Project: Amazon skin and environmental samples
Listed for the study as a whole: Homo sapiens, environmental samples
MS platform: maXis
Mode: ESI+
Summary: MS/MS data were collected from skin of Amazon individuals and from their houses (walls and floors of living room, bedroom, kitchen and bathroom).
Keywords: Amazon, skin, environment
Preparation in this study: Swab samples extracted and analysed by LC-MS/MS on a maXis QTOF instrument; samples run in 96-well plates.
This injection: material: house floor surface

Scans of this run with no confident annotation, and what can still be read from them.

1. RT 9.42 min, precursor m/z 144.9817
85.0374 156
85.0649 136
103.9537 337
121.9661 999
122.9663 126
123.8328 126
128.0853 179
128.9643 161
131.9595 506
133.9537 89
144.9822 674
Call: Reads as inorganic or metal-containing ion. (p = 0.80)

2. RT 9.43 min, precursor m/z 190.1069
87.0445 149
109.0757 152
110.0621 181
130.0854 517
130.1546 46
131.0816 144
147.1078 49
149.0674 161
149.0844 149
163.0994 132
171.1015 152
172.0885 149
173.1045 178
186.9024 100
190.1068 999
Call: Losses from the precursor: C2H4O2 to 130.0854. The ion is C8H16NO4+. This scan alone may not settle the call.

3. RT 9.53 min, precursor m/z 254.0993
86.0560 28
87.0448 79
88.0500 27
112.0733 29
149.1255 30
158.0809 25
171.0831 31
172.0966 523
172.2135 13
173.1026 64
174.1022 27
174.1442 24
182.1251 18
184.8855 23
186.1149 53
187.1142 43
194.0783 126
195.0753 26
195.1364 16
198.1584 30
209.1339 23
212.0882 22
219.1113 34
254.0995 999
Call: Losses from the precursor: C2H4O2 to 194.0783. Tentatively 2-[acetyl(2-acetyloxyethyl)amino]ethyl acetate, CC(=O)OCCN(CCOC(C)=O)C(C)=O (C10H17NO5, [M+Na]+). Likely class: Carboxylic acids and derivatives. This scan alone may not settle the call. (p = 0.51).
Chance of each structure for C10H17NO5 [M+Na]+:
- 0.51 2-[acetyl(2-acetyloxyethyl)amino]ethyl acetate, CC(=O)OCCN(CCOC(C)=O)C(C)=O
- 0.49 not listed

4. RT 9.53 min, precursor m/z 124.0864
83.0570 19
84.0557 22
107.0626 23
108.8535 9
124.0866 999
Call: The ion is C6H10N3+. This scan alone may not settle the call.

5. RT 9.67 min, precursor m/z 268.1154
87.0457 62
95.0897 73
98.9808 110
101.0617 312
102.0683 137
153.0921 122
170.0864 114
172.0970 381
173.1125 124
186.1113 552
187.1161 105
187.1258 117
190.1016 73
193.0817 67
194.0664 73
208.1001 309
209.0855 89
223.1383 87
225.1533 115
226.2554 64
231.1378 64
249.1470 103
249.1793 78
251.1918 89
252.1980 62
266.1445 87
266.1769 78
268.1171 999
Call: Ion formula probably C11H19NNaO5+. This scan alone may not settle the call.

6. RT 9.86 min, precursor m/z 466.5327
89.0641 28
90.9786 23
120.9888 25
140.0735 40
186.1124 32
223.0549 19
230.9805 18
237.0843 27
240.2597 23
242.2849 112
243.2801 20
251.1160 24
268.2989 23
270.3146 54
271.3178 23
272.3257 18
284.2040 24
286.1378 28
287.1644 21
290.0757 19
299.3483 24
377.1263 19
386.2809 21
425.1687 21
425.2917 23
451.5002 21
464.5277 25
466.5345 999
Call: Ion formula probably C32H68N+. This scan alone may not settle the call.

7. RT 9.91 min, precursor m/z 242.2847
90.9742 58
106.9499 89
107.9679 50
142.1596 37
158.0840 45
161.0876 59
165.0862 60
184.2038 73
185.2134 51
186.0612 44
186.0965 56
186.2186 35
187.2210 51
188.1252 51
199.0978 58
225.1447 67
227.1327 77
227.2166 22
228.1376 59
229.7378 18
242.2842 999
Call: Ion formula probably C16H36N+.

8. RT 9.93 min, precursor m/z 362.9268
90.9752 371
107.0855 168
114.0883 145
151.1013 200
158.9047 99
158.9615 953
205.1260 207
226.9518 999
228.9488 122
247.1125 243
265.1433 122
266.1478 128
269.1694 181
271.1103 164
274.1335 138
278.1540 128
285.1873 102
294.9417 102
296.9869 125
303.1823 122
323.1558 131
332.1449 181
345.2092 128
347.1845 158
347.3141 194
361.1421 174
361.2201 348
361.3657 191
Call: Reads as inorganic or metal-containing ion. This scan alone may not settle the call. (p = 0.78)

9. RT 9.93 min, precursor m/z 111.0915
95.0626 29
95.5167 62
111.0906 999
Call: Ion formula probably C6H11N2+. This scan alone may not settle the call.

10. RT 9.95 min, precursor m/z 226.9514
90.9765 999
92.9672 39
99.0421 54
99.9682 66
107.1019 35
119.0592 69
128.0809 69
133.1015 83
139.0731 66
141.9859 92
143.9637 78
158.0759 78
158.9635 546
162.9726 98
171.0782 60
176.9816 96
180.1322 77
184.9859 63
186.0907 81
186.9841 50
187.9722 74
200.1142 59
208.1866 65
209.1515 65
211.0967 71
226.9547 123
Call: Probably not a sample metabolite as such: salt cluster ion, C3HO4F3Na3+. This scan alone may not settle the call. (p = 0.95)

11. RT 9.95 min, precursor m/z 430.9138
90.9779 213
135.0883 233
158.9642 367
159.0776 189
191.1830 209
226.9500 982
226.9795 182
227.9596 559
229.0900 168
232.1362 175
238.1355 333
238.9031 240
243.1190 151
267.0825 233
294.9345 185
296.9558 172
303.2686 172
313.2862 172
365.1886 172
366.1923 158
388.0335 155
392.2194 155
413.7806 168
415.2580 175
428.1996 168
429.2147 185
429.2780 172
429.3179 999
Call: Reads as inorganic or metal-containing ion. This scan alone may not settle the call. (p = 0.69)

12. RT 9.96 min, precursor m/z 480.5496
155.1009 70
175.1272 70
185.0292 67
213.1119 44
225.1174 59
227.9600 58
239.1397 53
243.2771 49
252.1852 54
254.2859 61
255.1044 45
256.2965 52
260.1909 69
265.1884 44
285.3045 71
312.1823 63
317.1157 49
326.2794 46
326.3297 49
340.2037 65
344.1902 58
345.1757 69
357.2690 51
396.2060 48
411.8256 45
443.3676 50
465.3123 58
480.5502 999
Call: Ion formula probably C33H70N+. This scan alone may not settle the call.

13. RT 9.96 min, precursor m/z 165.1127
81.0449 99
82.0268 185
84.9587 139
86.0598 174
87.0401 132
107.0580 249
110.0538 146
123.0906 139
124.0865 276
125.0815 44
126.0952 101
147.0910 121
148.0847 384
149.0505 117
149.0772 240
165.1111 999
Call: By mass alone: 124.0865 C6H10N3+, 86.0598 C4H8NO+, 81.0449 C4H5N2+.

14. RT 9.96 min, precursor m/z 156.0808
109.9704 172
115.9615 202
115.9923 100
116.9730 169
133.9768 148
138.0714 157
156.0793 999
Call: Ion formula probably C11H10N+. This scan alone may not settle the call.

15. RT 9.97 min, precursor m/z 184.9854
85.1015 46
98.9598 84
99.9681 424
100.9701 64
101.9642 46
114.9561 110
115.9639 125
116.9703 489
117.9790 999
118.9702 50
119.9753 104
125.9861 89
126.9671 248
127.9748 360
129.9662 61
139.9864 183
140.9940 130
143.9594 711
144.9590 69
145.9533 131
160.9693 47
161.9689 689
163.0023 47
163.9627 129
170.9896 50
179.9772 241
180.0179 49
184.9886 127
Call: Reads as inorganic or metal-containing ion. (p = 0.80)

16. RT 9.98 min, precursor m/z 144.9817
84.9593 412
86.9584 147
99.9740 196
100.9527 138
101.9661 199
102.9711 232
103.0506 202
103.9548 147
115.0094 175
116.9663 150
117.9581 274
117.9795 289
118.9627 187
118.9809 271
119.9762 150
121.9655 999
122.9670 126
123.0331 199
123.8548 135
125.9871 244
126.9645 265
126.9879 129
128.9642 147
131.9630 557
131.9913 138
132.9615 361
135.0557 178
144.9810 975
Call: Losses from the precursor: C2H2O to 102.9711, C2H4O2 to 84.9593. Ion formula probably C2H7ClO3P+. Some main peaks are unassigned, so the spectrum may be mixed.

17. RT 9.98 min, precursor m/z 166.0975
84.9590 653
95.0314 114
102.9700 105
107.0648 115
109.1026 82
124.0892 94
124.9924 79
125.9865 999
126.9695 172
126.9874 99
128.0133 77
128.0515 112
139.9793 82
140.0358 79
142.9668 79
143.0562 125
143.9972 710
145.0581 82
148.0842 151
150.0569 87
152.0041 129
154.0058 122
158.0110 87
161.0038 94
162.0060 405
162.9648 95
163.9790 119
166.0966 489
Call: Ion formula probably C8H12N3O+. This scan alone may not settle the call. Some main peaks are unassigned, so the spectrum may be mixed.

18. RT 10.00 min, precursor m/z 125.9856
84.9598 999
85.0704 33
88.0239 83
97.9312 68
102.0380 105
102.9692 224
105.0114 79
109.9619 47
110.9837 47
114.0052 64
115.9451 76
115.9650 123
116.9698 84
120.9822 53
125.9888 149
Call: Probably not a sample metabolite as such: calcium adduct ion, CaC3H4NO2+. (p = 0.74)

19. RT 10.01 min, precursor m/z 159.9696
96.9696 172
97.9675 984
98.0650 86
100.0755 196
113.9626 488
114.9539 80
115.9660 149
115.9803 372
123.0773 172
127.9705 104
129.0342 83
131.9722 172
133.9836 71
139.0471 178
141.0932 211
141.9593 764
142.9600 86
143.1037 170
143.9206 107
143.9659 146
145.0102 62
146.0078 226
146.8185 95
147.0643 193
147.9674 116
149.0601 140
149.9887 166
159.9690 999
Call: Losses from the precursor: H2O to 141.9593, CO2 to 115.9803. Ion formula probably C4H2NO4S+. This scan alone may not settle the call.
